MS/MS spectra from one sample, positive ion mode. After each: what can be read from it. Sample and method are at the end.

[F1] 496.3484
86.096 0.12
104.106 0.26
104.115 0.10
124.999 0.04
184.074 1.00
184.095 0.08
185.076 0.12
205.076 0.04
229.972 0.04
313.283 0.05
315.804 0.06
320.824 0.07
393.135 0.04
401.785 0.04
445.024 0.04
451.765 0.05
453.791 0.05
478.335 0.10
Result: Best ion formula, uncertain: C24H51NO7P+. Likely class: Glycerophospholipids. It comes off at 13.9 min.
Fragment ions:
  86.096 C5H12N+
  104.106 C5H14NO+
  124.999 C2H6O4P+
  184.095 C9H14NO3+
  478.335 C24H49NO6P+

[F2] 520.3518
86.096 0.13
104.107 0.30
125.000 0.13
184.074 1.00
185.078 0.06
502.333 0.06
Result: Likely formula C26H50NO7P ([M+H]+, ion C26H51NO7P+). Likely class: Glycerophospholipids. It comes off at 13.5 min.
Fragment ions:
  86.096 C5H12N+
  104.107 C5H14NO+
  125.000 C2H6O4P+
  502.333 C26H49NO6P+

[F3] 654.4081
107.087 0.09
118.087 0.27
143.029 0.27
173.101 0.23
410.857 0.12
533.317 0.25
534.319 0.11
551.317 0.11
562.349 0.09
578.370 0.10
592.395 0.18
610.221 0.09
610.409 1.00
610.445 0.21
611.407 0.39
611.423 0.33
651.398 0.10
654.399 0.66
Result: Precursor loses CO2 to 610.409. Low-mass fragments fit 118.087 C5H12NO2+, 107.087 C8H11+. It comes off at 13.0 min.

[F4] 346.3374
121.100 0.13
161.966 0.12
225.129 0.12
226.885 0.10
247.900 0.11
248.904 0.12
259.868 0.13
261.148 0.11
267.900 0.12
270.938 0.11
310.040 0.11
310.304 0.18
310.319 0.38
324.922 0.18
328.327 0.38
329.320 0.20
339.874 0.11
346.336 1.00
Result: Best ion formula, uncertain: C20H44NO3+. A better scan would help confirm this. Much of the strong signal is not assigned to this ion. It comes off at 13.3 min.

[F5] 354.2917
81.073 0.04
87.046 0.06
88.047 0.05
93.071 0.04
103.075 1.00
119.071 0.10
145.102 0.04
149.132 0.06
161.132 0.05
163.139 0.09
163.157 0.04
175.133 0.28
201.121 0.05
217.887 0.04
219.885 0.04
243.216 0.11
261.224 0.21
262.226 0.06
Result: Best ion formula, uncertain: C17H40NO6+. A better scan would help confirm this. It comes off at 13.5 min.
Fragment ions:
  87.046 C4H7O2+
  93.071 C7H9+
  103.075 C5H11O2+
  119.071 C5H11O3+
  145.102 C11H13+
  149.132 C11H17+
  161.132 C12H17+
  175.133 C9H19O3+
Structure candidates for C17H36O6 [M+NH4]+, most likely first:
  CCCCOCCOCCOCOCCOCCOCCCC 0.24
  none of these 0.76

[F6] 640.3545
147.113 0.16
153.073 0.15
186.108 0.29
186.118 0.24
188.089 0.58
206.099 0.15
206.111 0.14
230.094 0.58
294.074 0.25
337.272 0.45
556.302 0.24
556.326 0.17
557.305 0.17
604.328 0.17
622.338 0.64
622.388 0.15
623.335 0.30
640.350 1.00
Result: Precursor loses H2O to 622.338, 2 H2O to 604.328. It comes off at 13.3 min.

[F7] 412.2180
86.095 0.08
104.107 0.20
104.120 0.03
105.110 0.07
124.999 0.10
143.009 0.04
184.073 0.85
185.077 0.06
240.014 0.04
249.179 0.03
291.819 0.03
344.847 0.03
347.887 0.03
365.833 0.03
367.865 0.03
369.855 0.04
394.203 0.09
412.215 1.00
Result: Precursor loses H2O to 394.203. Low-mass fragments fit 104.107 C5H14NO+, 86.095 C5H12N+. It comes off at 13.6 min.

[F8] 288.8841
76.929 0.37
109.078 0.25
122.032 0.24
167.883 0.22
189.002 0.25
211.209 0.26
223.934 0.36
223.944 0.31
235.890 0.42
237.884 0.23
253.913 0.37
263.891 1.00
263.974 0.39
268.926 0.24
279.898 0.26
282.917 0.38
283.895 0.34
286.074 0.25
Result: No confident match or formula. It comes off at 13.9 min.

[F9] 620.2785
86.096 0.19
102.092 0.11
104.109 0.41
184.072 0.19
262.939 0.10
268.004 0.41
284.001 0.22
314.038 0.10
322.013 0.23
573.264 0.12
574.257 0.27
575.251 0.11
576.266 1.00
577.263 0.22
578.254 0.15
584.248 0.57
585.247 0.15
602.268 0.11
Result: Precursor loses H2O to 602.268, 2 H2O to 584.248, HNCO to 577.263, CH3NO to 575.251. Low-mass fragments fit 104.109 C5H14NO+, 86.096 C5H12N+. It comes off at 13.6 min.

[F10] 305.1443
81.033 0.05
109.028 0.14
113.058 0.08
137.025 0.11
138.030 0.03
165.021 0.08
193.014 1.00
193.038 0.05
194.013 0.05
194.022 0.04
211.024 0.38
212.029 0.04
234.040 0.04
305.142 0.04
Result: Best ion formula, uncertain: C17H21O5+. It comes off at 13.3 min.
Fragment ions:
  81.033 C5H5O+
  109.028 C6H5O2+
  113.058 C6H9O2+
  137.025 C7H5O3+
  193.014 C9H5O5+
  305.142 precursor

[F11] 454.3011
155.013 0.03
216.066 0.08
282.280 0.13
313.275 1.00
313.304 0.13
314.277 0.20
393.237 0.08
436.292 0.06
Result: Tentatively the lipid LPE 16:0 (C21H44NO7P, [M+H]+). It comes off at 13.8 min.
Fragment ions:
  282.280 C18H36NO+
  313.275 C19H37O3+
  393.237 C19H38O6P+

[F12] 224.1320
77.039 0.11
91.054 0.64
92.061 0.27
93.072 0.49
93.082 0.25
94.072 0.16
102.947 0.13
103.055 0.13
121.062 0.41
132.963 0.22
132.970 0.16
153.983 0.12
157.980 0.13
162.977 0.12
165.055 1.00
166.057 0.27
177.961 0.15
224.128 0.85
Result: Best ion formula, uncertain: C12H18NO3+. It comes off at 13.1 min.
Fragment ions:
  77.039 C6H5+
  91.054 C7H7+
  93.072 C7H9+
  103.055 C8H7+
  165.055 C9H9O3+
  224.128 precursor

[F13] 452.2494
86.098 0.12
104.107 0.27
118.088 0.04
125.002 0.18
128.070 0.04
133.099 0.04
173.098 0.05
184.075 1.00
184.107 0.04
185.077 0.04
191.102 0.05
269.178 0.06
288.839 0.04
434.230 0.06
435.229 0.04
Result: Low-mass fragments fit 104.107 C5H14NO+, 86.098 C5H12N+. It comes off at 13.6 min.

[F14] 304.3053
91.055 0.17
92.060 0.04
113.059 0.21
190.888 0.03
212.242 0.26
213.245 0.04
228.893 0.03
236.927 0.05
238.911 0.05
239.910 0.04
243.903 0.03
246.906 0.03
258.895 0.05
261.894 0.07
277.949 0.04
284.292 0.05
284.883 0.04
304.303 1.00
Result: Best ion formula, uncertain: C21H38N+. A better scan would help confirm this. It comes off at 13.0 min.

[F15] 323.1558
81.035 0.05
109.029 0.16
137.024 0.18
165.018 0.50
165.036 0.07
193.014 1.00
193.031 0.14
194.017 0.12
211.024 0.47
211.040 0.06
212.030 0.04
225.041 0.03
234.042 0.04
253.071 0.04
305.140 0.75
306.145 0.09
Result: Likely formula C17H22O6 ([M+H]+, ion C17H23O6+). It comes off at 13.4 min.
Fragment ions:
  81.035 C5H5O+
  109.029 C6H5O2+
  137.024 C7H5O3+
  165.018 C8H5O4+
  193.014 C9H5O5+
  211.024 C9H7O6+
  253.071 C12H13O6+
  305.140 C17H21O5+
